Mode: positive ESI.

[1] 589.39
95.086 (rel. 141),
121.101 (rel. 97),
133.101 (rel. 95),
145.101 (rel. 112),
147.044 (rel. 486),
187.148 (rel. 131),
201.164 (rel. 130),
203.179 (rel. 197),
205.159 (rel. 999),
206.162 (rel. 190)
Small ions: 95.086 C7H11+. No formula scored well. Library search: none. tR 7.3 min.

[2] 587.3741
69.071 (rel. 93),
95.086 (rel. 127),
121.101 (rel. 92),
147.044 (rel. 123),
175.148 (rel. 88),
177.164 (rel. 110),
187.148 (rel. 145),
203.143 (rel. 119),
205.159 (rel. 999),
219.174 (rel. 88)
Small ions: 95.086 C7H11+, 69.071 C5H9+. No formula scored well. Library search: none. tR 7.3 min.

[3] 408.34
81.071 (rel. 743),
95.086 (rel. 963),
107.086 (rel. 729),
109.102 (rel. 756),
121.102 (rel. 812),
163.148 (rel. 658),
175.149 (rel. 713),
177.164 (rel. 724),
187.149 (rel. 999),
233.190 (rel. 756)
Small ions: 163.148 C12H19+, 109.102 C8H13+, 107.086 C8H11+, 95.086 C7H11+, 81.071 C6H9+. No formula scored well. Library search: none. tR 7.4 min.

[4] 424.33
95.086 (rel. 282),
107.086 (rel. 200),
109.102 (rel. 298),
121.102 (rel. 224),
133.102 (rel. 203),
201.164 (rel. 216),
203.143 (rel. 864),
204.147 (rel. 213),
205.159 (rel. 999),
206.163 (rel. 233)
Small ions: 109.102 C8H13+, 107.086 C8H11+, 95.086 C7H11+. No formula scored well. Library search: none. tR 7.2 min.

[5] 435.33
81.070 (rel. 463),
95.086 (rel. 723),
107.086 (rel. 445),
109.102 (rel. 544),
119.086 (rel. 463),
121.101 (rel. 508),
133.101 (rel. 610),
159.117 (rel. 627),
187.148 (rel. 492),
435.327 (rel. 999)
Small ions: 119.086 C9H11+, 109.102 C8H13+, 107.086 C8H11+, 95.086 C7H11+, 81.070 C6H9+. No formula scored well. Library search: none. tR 7.3 min.

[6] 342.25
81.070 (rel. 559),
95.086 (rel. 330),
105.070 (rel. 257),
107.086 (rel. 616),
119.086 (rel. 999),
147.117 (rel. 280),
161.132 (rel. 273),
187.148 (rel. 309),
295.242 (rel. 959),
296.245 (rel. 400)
Ion formula probably C23H33O2+. The selected precursor is its M+1 isotope peak. tR 7.3 min.

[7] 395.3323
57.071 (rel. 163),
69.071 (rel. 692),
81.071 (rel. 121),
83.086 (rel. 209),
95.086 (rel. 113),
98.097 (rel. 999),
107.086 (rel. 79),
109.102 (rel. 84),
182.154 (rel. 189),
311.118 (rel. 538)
Small ions: 109.102 C8H13+, 107.086 C8H11+, 98.097 C6H12N+, 95.086 C7H11+, 83.086 C6H11+, 81.071 C6H9+, 69.071 C5H9+, 57.071 C4H9+. No formula scored well. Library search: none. tR 7.4 min.

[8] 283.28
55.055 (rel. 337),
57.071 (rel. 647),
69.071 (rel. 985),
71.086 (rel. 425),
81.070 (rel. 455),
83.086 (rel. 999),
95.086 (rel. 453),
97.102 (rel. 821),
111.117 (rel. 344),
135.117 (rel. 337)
Small ions: 83.086 C6H11+, 81.070 C6H9+, 71.086 C5H11+, 69.071 C5H9+, 57.071 C4H9+, 55.055 C4H7+. No formula scored well. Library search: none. tR 7.4 min.

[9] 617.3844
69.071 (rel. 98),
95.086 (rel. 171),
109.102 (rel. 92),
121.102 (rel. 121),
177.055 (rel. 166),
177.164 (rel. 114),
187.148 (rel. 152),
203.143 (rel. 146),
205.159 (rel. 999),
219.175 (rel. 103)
Small ions: 109.102 C8H13+, 95.086 C7H11+, 69.071 C5H9+. No formula scored well. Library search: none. tR 7.4 min.

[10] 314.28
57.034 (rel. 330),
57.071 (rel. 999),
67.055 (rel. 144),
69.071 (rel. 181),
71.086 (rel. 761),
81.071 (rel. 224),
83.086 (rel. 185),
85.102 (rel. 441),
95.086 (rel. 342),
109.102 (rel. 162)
Small ions: 109.102 C8H13+, 95.086 C7H11+, 85.102 C6H13+, 83.086 C6H11+, 81.071 C6H9+, 71.086 C5H11+, 69.071 C5H9+, 67.055 C5H7+, 57.071 C4H9+, 57.034 C3H5O+. No formula scored well. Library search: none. tR 7.4 min.

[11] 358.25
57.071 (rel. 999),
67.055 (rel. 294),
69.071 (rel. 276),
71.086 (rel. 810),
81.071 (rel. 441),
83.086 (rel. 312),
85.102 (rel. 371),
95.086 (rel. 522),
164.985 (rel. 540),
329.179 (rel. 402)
Small ions: 95.086 C7H11+, 85.102 C6H13+, 83.086 C6H11+, 81.071 C6H9+, 71.086 C5H11+, 69.071 C5H9+, 67.055 C5H7+, 57.071 C4H9+. No formula scored well. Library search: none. tR 7.4 min.

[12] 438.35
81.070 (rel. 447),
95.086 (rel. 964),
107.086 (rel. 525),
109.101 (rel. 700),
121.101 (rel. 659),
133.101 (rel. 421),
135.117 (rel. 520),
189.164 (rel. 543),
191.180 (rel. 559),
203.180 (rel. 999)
Small ions: 109.101 C8H13+, 107.086 C8H11+, 95.086 C7H11+, 81.070 C6H9+. No formula scored well. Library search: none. tR 7.4 min.

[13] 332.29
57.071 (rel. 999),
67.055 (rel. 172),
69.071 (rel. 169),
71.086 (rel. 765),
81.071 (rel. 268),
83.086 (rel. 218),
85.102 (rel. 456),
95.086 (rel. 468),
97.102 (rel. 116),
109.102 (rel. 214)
Small ions: 109.102 C8H13+, 97.102 C7H13+, 95.086 C7H11+, 85.102 C6H13+, 83.086 C6H11+, 81.071 C6H9+, 71.086 C5H11+, 69.071 C5H9+, 67.055 C5H7+, 57.071 C4H9+. No formula scored well. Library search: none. tR 7.4 min.

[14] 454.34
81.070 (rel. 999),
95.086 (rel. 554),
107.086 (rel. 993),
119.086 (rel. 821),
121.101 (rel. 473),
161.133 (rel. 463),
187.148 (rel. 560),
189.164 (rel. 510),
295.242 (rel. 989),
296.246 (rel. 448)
Composition C30H45O3+; not identified further. Likely class: Prenol lipids. The selected precursor is its M+1 isotope peak. tR 7.3 min.

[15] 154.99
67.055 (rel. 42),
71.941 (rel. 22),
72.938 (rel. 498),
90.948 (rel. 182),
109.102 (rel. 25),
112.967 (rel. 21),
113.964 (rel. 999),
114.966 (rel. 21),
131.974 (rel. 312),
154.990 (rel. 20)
Likely inorganic or metal-containing ion. tR 7.4 min.

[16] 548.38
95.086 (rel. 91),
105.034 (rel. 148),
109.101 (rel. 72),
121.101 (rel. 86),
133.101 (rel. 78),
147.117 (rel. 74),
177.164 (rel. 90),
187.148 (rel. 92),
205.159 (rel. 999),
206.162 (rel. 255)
Small ions: 109.101 C8H13+, 95.086 C7H11+. No formula scored well. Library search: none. tR 7.5 min.

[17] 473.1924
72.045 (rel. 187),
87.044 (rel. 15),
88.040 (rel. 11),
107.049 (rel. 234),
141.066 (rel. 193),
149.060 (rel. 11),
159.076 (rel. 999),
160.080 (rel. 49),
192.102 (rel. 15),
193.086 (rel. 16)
Small ions: 159.076 C6H11N2O3+, 141.066 C6H9N2O2+, 72.045 C3H6NO+. No formula scored well. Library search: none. tR 7.3 min.

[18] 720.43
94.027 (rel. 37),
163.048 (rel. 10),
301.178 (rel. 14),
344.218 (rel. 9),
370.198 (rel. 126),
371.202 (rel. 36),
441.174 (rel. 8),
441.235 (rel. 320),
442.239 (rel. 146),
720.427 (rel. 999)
Tentatively Antioxidant 697, CC(C)(C)c1cc(CCC(=O)OCCNC(=O)C(=O)NCCOC(=O)CCc2cc(C(C)(C)C)c(O)c(C(C)(C)C)c2)cc(C(C)(C)C)c1O or a related isomer (C40H60N2O8, [M+Na]+). The selected precursor is its M+1 isotope peak. tR 7.3 min.

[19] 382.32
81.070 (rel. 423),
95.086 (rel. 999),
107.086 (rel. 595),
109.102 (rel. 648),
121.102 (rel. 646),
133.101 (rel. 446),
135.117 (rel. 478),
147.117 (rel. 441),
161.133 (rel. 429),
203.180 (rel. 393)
Ion formula probably C27H41O+. The selected precursor is its M+1 isotope peak. tR 7.2 min.

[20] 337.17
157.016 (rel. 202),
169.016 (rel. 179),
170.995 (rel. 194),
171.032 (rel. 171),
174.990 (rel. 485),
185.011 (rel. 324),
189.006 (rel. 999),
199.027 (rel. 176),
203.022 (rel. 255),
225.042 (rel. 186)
Likely nickel adduct ion: NiC15H35O2S+. tR 7.3 min.

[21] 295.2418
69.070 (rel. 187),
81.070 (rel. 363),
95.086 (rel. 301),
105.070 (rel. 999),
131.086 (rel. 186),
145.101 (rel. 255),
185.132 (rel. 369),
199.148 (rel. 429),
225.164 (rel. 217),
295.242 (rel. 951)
Small ions: 131.086 C10H11+, 105.070 C8H9+, 95.086 C7H11+, 81.070 C6H9+, 69.070 C5H9+. No formula scored well. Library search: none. tR 7.3 min.

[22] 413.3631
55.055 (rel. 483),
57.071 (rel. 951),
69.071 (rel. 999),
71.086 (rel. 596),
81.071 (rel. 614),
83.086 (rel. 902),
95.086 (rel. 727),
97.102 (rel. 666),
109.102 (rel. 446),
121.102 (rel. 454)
Small ions: 109.102 C8H13+, 97.102 C7H13+, 95.086 C7H11+, 83.086 C6H11+, 81.071 C6H9+, 71.086 C5H11+, 69.071 C5H9+, 57.071 C4H9+, 55.055 C4H7+. No formula scored well. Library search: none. tR 7.3 min.

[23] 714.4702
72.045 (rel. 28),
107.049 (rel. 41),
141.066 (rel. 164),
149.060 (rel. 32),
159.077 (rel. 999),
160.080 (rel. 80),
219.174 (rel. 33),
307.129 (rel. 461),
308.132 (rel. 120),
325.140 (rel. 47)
Small ions: 159.077 C6H11N2O3+, 141.066 C6H9N2O2+. No formula scored well. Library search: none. tR 7.3 min.

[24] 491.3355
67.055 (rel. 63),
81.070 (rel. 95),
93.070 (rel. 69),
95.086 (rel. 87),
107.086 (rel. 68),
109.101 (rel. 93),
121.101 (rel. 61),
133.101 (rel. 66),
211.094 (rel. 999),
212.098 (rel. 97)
Small ions: 109.101 C8H13+, 107.086 C8H11+, 95.086 C7H11+, 93.070 C7H9+, 81.070 C6H9+, 67.055 C5H7+. No formula scored well. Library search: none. tR 7.2 min.

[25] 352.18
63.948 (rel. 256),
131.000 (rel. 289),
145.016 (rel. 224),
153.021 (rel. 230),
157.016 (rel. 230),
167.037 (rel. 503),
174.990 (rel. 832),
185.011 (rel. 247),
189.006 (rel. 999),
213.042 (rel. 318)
Likely metal adduct ion. tR 7.2 min.

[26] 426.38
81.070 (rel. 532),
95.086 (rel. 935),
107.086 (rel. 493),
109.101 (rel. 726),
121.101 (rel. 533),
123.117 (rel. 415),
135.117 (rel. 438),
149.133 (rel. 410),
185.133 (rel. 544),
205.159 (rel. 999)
Small ions: 149.133 C11H17+, 109.101 C8H13+, 107.086 C8H11+, 95.086 C7H11+, 81.070 C6H9+. No formula scored well. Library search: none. tR 7.4 min.

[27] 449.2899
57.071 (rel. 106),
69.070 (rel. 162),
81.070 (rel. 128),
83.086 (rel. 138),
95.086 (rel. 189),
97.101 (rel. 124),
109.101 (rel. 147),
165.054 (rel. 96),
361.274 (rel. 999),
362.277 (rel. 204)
Small ions: 109.101 C8H13+, 97.101 C7H13+, 95.086 C7H11+, 83.086 C6H11+, 81.070 C6H9+, 69.070 C5H9+, 57.071 C4H9+. No formula scored well. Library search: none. tR 7.2 min.

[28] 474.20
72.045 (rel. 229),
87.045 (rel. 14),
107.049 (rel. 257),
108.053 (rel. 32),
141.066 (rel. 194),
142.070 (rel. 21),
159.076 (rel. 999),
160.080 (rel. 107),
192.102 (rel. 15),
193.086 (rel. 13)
Small ions: 159.076 C6H11N2O3+, 141.066 C6H9N2O2+, 107.049 C7H7O+, 72.045 C3H6NO+. No formula scored well. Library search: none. tR 7.3 min.

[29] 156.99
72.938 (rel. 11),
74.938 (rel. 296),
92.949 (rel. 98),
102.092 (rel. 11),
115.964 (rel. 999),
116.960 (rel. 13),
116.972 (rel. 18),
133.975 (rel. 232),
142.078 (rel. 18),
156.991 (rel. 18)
Likely inorganic or metal-containing ion. tR 7.2 min.

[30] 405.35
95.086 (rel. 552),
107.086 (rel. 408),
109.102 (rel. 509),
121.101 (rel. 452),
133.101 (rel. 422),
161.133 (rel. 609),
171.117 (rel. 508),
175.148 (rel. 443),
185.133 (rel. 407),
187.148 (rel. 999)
Small ions: 171.117 C13H15+, 161.133 C12H17+, 109.102 C8H13+, 107.086 C8H11+, 95.086 C7H11+. No formula scored well. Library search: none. tR 7.4 min.

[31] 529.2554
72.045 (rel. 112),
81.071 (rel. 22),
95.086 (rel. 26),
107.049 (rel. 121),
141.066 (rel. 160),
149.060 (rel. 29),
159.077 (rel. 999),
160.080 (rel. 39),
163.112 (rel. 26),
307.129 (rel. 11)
Small ions: 159.077 C6H11N2O3+, 141.066 C6H9N2O2+, 107.049 C7H7O+, 72.045 C3H6NO+. No formula scored well. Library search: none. tR 7.3 min.

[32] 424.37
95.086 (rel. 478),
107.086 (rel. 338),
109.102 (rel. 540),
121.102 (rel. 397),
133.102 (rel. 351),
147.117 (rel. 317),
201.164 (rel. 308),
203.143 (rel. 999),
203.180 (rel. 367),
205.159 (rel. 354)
Small ions: 109.102 C8H13+, 107.086 C8H11+, 95.086 C7H11+. No formula scored well. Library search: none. tR 7.2 min.

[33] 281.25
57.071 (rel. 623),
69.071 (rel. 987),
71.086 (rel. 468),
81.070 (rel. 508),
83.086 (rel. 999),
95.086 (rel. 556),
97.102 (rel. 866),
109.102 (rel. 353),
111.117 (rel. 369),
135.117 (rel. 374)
Small ions: 95.086 C7H11+, 83.086 C6H11+, 81.070 C6H9+, 71.086 C5H11+, 69.071 C5H9+, 57.071 C4H9+. No formula scored well. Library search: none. tR 7.3 min.

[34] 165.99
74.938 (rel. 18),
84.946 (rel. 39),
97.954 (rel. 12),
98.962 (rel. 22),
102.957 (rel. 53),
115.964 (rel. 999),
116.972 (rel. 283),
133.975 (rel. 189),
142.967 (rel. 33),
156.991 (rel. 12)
Likely inorganic or metal-containing ion. tR 7.2 min.

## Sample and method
Sample origin: Euphorbiaceae
Instrument: Q-Exactive Plus
Study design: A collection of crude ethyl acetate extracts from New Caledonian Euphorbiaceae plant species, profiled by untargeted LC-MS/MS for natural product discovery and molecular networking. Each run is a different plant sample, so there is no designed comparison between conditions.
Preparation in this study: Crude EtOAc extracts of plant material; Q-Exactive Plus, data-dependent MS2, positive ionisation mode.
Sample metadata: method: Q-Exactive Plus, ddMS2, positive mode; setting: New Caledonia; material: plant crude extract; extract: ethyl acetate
Data set: New Caledonian Euphorbiaceae part1
Tags: euphorbiaceae, new-caledonia
